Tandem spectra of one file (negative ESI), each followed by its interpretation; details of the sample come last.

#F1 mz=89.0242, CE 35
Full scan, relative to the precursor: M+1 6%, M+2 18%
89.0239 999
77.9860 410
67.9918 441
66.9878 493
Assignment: Ion formula probably C3H5O3-. This scan alone may not settle the call. Retention time: 718 s.

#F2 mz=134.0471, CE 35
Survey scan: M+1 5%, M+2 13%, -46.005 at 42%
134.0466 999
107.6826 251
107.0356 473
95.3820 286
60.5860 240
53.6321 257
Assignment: Composition C5H4N5-; not identified further. This scan alone may not settle the call. Retention time: 718 s.

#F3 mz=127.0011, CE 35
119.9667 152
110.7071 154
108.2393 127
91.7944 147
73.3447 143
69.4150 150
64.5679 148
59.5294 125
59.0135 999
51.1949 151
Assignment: Composition C3H4NaO4-; not identified further. This ion alone may not settle the call. Some main peaks are unassigned, so the spectrum may be mixed. Retention time: 718 s.

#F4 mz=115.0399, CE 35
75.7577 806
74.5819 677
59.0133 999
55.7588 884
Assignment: Composition C5H7O3-; not identified further. This scan alone may not settle the call. Some main peaks are unassigned, so the spectrum may be mixed. The spectrum may be mixed. Retention time: 718 s.

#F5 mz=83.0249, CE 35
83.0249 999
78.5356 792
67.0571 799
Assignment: Ion formula probably C3H3N2O-. This scan alone may not settle the call. Some main peaks are unassigned, so the spectrum may be mixed. Retention time: 718 s.

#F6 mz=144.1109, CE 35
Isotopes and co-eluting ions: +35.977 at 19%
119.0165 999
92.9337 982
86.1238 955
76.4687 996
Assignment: Ion formula probably C8H15O2-. The selected precursor is its M+1 isotope peak. Retention time: 719 s.

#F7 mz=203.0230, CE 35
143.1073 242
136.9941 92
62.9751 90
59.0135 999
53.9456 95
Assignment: Ranked ion formulas (unconfirmed): C7H8ClN2O3- (score 0.26, explains 54%). Retention time: 720 s.

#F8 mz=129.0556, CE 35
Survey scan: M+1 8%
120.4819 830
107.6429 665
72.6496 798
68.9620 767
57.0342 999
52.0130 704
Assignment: Composition C6H9O3-; not identified further. Some main peaks are unassigned, so the spectrum may be mixed. Retention time: 720 s.

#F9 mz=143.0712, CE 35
80.9164 43
79.0096 30
73.0787 25
66.0330 27
59.0135 999 C2H3O2-
Assignment: Likely formula C7H12O3 ([M-H]-, ion C7H11O3-). (p = 0.89) The spectrum may be mixed. Retention time: 720 s.

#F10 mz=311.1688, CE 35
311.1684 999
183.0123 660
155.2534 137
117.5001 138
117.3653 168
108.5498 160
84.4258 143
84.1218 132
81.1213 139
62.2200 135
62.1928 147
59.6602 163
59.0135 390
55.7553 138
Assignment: Ion formula probably C17H27O3S-. This scan alone may not settle the call. The spectrum may be mixed. Retention time: 721 s.

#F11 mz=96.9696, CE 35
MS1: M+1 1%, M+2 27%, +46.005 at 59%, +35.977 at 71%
78.9587 999 CClO2-
78.9264 77
67.7864 69
61.3401 70
60.9928 826 CHO3-
58.7697 64
58.1592 82
51.4157 70
Assignment: Likely formula CH3ClO3 ([M-H]-, ion CH2ClO3-). This scan alone may not settle the call. (p = 0.78). Retention time: 721 s.
Candidates, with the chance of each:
  chloromethanetriol, OC(O)(O)Cl as [M-H]- 23%
  Carbonic acid, O=C(O)O as [M+Cl]- 6%
  other 71%

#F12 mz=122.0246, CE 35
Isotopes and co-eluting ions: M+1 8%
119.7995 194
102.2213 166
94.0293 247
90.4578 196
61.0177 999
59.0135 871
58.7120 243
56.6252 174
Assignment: Ion formula probably C6H4NO2-. This scan alone may not settle the call. Retention time: 722 s.

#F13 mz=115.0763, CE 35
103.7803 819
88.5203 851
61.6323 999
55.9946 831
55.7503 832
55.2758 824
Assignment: Ion formula probably C6H11O2-. This scan alone may not settle the call. Some main peaks are unassigned, so the spectrum may be mixed. The spectrum may be mixed. Retention time: 722 s.

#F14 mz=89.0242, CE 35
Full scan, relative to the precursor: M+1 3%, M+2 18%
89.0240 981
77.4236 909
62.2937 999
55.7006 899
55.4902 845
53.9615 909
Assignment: Ion formula probably C3H5O3-. This scan alone may not settle the call. Some main peaks are unassigned, so the spectrum may be mixed. Retention time: 723 s.

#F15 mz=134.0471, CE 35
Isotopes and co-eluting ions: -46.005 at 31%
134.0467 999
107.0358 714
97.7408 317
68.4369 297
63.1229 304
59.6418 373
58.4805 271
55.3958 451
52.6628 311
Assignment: Composition C5H4N5-; not identified further. This scan alone may not settle the call. Some main peaks are unassigned, so the spectrum may be mixed. Retention time: 723 s.

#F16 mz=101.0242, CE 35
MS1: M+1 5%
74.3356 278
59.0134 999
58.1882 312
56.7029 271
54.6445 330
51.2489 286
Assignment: Composition C4H5O3-; not identified further. This scan alone may not settle the call. Some main peaks are unassigned, so the spectrum may be mixed. Retention time: 724 s.

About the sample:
Organism or sample type: Vibrio cholerae
Instrument: Thermo Fusion Orbitrap
Study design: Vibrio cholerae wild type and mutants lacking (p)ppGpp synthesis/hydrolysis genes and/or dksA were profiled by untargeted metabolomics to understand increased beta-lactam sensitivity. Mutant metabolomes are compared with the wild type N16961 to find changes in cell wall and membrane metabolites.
Strain: N16961 background
Material: bacterial cells
Method: hilic neg
Run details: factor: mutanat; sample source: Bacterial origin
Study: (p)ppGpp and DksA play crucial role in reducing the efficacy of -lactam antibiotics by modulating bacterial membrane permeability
